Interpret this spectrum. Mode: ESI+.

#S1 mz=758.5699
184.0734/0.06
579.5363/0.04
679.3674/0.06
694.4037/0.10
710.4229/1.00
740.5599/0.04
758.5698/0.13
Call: Tentative composition C42H81NO8P+. Much of the strong signal is not assigned to this ion. RT = 280 s

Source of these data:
Sample metadata: method: QTOF positive mode; run type: pooled QC
Study: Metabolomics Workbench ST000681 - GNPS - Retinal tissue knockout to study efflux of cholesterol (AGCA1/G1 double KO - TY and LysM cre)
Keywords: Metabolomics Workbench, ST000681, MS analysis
